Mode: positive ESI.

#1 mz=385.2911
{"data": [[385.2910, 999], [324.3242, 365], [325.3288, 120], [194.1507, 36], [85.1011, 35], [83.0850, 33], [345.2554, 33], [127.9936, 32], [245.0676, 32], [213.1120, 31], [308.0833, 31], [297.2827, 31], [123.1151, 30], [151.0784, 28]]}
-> Low-mass fragments fit 85.1011 C6H13+, 83.0850 C6H11+. Formula: undetermined. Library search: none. tR 7.7 min.

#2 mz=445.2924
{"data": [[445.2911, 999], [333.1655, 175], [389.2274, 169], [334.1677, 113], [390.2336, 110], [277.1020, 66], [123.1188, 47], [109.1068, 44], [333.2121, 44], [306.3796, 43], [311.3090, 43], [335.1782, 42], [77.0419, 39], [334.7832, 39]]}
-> Tentative composition C25H42NaO5+. Another ion of the same compound would help confirm this. tR 9.0 min.

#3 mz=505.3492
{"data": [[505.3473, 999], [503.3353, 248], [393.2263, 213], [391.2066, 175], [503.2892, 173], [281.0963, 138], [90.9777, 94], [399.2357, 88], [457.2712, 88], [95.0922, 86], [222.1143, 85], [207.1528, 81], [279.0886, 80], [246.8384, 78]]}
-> Formula: undetermined. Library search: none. tR 9.5 min.

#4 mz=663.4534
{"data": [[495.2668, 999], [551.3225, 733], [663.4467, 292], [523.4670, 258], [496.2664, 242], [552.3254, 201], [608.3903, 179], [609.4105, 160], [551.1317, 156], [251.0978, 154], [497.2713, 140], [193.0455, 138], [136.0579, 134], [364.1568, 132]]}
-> Tentatively Tris(2,4-di-tert-butylphenyl)phosphate, CC(C)(C)c1ccc(OP(=O)(Oc2ccc(C(C)(C)C)cc2C(C)(C)C)Oc2ccc(C(C)(C)C)cc2C(C)(C)C)c(C(C)(C)C)c1 (C42H63O4P, [M+H]+). tR 8.2 min.

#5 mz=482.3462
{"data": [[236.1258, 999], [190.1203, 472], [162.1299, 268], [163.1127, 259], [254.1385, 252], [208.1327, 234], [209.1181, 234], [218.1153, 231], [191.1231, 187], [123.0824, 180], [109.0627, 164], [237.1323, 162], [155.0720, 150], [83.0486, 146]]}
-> Formula: undetermined. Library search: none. tR 8.8 min.

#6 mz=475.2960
{"data": [[251.0449, 999, "C12H12O4P+"], [363.1688, 549, "C20H28O4P+"], [307.1086, 366, "C16H20O4P+"], [364.1730, 224], [269.0580, 217], [252.0484, 193], [197.0784, 160], [308.1130, 138], [473.3018, 108], [135.0776, 94], [235.0061, 89], [163.0751, 88], [234.1111, 86], [139.0728, 81]]}
-> Tentative composition C28H44O4P+. Likely class: Organic phosphoric acids and derivatives. (p = 0.84). tR 8.5 min.
Possible structures for C28H43O4P [M+H]+ (probability): CC(C)(C)CC(C)(C)c1ccc(OP(=O)(O)Oc2ccc(C(C)(C)CC(C)(C)C)cc2)cc1 0.20; bis(4-tert-butylphenyl) 2-ethylhexyl phosphate, CCCCC(CC)COP(=O)(Oc1ccc(C(C)(C)C)cc1)Oc1ccc(C(C)(C)C)cc1 0.17; none of these 0.63

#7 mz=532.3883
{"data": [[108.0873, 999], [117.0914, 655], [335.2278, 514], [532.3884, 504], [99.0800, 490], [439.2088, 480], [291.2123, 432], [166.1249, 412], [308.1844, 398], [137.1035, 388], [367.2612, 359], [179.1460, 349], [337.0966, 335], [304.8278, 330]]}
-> Low-mass fragments fit 117.0914 C6H13O2+. Formula: undetermined. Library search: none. tR 7.9 min.

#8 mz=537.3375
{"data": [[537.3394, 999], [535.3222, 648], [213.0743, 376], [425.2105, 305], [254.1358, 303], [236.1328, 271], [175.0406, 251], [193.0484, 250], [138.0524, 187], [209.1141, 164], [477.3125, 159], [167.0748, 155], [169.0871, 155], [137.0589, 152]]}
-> Losses from the precursor: C2H4O2 to 477.3125. Formula: undetermined. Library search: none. tR 9.2 min.

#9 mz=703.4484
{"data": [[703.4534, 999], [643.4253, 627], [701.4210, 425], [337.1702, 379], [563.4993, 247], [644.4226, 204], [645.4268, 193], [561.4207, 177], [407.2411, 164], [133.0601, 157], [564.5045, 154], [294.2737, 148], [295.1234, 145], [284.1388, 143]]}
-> Losses from the precursor: C2H4O2 to 643.4253. Formula: undetermined. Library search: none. tR 9.1 min.

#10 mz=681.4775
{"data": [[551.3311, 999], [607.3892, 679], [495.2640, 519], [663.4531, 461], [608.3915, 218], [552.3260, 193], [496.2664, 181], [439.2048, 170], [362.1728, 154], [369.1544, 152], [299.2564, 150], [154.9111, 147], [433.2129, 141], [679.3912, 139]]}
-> Tentatively Tris(2,4-di-tert-butylphenyl)phosphate, CC(C)(C)c1ccc(OP(=O)(Oc2ccc(C(C)(C)C)cc2C(C)(C)C)Oc2ccc(C(C)(C)C)cc2C(C)(C)C)c(C(C)(C)C)c1 (C42H63O4P, [M+NH4]+). What was isolated is the M+1 isotope of that ion. (p = 0.63). tR 8.9 min.

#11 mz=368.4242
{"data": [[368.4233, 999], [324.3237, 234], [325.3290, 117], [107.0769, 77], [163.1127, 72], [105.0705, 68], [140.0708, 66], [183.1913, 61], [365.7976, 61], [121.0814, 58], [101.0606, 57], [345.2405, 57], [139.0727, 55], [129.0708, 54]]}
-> Tentative composition C25H54N+. This scan alone may not settle the call. tR 9.7 min.

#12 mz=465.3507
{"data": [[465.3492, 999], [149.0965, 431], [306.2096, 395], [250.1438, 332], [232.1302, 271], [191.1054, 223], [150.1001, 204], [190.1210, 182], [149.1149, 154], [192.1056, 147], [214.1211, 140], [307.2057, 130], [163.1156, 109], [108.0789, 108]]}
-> Low-mass fragments fit 149.0965 C10H13O+. Formula: undetermined. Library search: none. tR 9.1 min.

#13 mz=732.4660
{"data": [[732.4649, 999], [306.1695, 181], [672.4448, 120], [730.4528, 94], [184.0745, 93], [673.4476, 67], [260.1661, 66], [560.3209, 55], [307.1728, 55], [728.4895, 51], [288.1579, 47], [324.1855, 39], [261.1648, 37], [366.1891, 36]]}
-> Losses from the precursor: C2H4O2 to 672.4448. Formula: undetermined. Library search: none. tR 9.6 min.

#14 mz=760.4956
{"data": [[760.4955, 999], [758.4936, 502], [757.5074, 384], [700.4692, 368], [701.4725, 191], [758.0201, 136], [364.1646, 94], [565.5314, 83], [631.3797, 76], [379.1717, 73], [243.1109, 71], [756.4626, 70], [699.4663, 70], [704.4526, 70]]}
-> Losses from the precursor: C2H4O2 to 700.4692. Formula: undetermined. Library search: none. tR 9.7 min.

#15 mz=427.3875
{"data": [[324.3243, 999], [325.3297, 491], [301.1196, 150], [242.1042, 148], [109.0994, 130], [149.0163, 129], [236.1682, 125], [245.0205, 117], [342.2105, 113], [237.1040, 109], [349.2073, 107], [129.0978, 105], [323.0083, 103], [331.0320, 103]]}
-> Tentative composition C25H51N2O3+. Much of the strong signal is not assigned to this ion. tR 7.4 min.

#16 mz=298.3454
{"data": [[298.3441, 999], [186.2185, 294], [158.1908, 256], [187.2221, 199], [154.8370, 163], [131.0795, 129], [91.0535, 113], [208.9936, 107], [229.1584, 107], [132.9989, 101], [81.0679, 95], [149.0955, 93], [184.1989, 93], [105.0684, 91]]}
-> Tentative composition C20H44N+. This scan alone may not settle the call. tR 7.3 min.

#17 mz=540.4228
{"data": [[340.3204, 999, "C21H42NO2+"], [283.2598, 717], [123.1156, 458, "C9H15+"], [102.0921, 445, "C5H12NO+"], [341.3226, 402], [540.4221, 384, "precursor"], [340.3719, 206], [307.2984, 125, "C21H39O+"], [124.1234, 120], [143.0770, 110], [109.1002, 107, "C8H13+"], [367.3388, 107], [90.9795, 105], [158.9629, 101]]}
-> Tentative composition C31H58NO6+. This scan alone may not settle the call. (p = 0.88). tR 7.8 min.

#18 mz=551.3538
{"data": [[551.3528, 999, "precursor"], [185.0803, 444, "C9H13O4+"], [439.2283, 311, "C21H36NaO8+"], [549.3398, 158], [327.1034, 93, "C13H20NaO8+"], [491.3242, 93], [440.2314, 74], [267.0824, 74, "C11H16NaO6+"], [139.0743, 58, "C8H11O2+"], [186.0816, 58], [307.2011, 55], [379.2068, 51, "C19H32NaO6+"], [492.3502, 51], [199.0829, 46]]}
-> Likely formula C29H52O8 ([M+Na]+, ion C29H52NaO8+). This scan alone may not settle the call. (p = 0.71). tR 9.4 min.

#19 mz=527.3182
{"data": [[211.1295, 999, "C10H20NaO3+"], [527.3178, 761, "precursor"], [381.2602, 759, "C20H38NaO5+"], [357.1863, 678, "C16H30NaO7+"], [169.0453, 365, "C6H10NaO4+"], [382.2688, 184], [203.0900, 172], [358.1927, 151], [269.1477, 145], [212.1350, 143], [269.1915, 143], [322.1018, 141], [193.1077, 127, "C8H17O5+"], [248.0672, 125]]}
-> Tentatively Rha-C10-C10, CCCCCCCC(CC(=O)O)OC(=O)CC(CCCCCCC)OC1OC(C)C(O)C(O)C1O or a related isomer (C26H48O9, [M+Na]+). (p = 0.52). tR 7.4 min.
Possible structures for C26H48O9 [M+Na]+ (probability): Rha-C10-C10, CCCCCCCC(CC(=O)O)OC(=O)CC(CCCCCCC)OC1OC(C)C(O)C(O)C1O 0.52; CC1OC(OCCCCCCCCCC(=O)OCCCCCCCCCC(=O)O)C(O)C(O)C1O 0.06; CCCCCCCCC(OC(=O)CC(CCCCCCC)OC1OC(C)C(O)C(O)C1O)C(=O)O 0.06; none of these 0.36

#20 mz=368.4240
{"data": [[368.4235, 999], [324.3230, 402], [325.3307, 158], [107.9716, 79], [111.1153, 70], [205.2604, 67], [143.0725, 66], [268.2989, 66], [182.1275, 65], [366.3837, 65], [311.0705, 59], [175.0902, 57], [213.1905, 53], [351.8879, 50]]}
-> Tentative composition C25H54N+. This scan alone may not settle the call. tR 9.3 min.

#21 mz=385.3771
{"data": [[324.3243, 999, "C21H42NO+ loss of C2H7NO"], [324.3606, 140, "C22H46N+ loss of CH3NO2"], [282.9743, 125], [93.0696, 120, "C7H9+"], [110.0825, 107], [326.3221, 98], [328.0841, 95], [383.3560, 95], [164.8948, 91], [271.1096, 91], [325.3257, 91], [100.0499, 82], [294.2809, 82], [134.0251, 81]]}
-> Tentative composition C23H49N2O2+. This scan alone may not settle the call. (p = 0.71). tR 7.7 min.

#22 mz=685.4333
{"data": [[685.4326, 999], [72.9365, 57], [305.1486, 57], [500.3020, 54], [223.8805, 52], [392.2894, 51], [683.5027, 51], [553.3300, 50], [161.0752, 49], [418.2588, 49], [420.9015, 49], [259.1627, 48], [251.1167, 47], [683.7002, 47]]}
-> Composition C42H63NaO4P+; not identified further. Another ion of the same compound would help confirm this. tR 8.2 min.

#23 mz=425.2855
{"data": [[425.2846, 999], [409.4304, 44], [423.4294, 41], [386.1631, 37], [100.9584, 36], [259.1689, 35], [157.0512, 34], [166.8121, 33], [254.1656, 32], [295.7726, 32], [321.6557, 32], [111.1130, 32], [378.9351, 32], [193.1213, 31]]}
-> Tentative composition C22H42NaO6+. This scan alone may not settle the call. tR 8.6 min.

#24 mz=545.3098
{"data": [[267.1208, 999, "C14H19O5+"], [323.1832, 917, "C18H27O5+"], [107.0478, 626, "C7H7O+"], [163.1111, 580, "C11H15O+"], [149.0600, 434, "C9H9O2+"], [324.1888, 425], [161.0807, 283, "C7H13O4+"], [416.1874, 209], [415.1694, 194], [105.0052, 153], [471.2386, 145, "C27H35O7+ loss of C4H10O"], [268.1223, 142], [175.1425, 140], [101.0605, 138, "C5H9O2+"]]}
-> Tentative composition C31H45O8+. (p = 0.84). tR 8.6 min.
Possible structures for C31H44O8 [M+H]+ (probability): CC(C)(C)c1cc(CCC(=O)OCC(CO)(CO)COC(=O)CCc2ccc(O)c(C(C)(C)C)c2)ccc1O 0.32; none of these 0.68

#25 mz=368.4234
{"data": [[368.4242, 999, "precursor"], [256.2992, 374, "C17H38N+"], [156.1750, 187, "C10H22N+"], [324.3248, 147], [254.2811, 101], [257.3007, 87], [144.1746, 79, "C9H22N+"], [143.1606, 66], [325.3255, 59], [91.0669, 40], [223.8512, 34], [142.1584, 33, "C9H20N+"], [243.2415, 28], [249.8587, 28]]}
-> Likely formula C25H54N ([M]+, ion C25H54N+). Likely class: Organonitrogen compounds. (p = 0.90). tR 8.3 min.
Possible structures for C25H54N [M]+ (probability): methyltrioctylammonium, CCCCCCCC[N+](C)(CCCCCCCC)CCCCCCCC 0.49; none of these 0.51

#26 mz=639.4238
{"data": [[219.1738, 999, "C15H23O+"], [639.4199, 464, "precursor"], [583.3582, 242, "C35H51O7+ loss of C4H8"], [584.3599, 123], [163.1107, 84, "C11H15O+"], [421.2408, 84], [527.2934, 81], [203.1415, 77, "C14H19O+"], [576.3868, 77], [583.2654, 60], [188.2271, 55], [464.2909, 54], [220.1753, 52], [337.1181, 52]]}
-> Tentative composition C39H59O7+. Another ion of the same compound would help confirm this. (p = 0.67). tR 8.6 min.

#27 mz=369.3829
{"data": [[324.3242, 999, "C21H42NO+ loss of C2H7N"], [325.3300, 158], [105.0725, 115], [183.1940, 114], [369.3833, 109, "precursor"], [91.0554, 98], [123.1179, 93], [155.1080, 93], [95.0845, 92, "C7H11+"], [150.0170, 92], [219.1703, 92], [134.0965, 88], [269.1721, 87], [269.2634, 82]]}
-> Tentative composition C23H49N2O+. (p = 0.69). tR 7.9 min.
Possible structures for C23H48N2O [M+H]+ (probability): Stearamidopropyl dimethylamine, CCCCCCCCCCCCCCCCCC(=O)NCCCN(C)C 0.32; N-[3-(dimethylamino)propyl]-16-methylheptadecanamide, CC(C)CCCCCCCCCCCCCCC(=O)NCCCN(C)C 0.09; none of these 0.59

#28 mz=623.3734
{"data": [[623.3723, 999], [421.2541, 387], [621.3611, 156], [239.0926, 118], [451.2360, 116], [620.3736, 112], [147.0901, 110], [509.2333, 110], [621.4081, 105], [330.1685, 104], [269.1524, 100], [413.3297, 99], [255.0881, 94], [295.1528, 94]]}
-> Formula: undetermined. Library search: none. tR 9.2 min.

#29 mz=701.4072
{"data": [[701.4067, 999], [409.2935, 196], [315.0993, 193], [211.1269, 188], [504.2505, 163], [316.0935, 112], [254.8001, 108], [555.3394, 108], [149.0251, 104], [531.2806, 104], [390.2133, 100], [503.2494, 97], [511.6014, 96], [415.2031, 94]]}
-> Tentative composition C34H62NaO13+. This scan alone may not settle the call. tR 7.6 min.

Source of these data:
Organism or sample type: Pseudomonas aeruginosa
Instrument: maXis
Preparation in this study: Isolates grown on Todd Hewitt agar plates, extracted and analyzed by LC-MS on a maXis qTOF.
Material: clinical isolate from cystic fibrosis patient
Medium: Todd Hewitt agar
Dataset: CF Strains Todd Hewitt Agar
MassIVE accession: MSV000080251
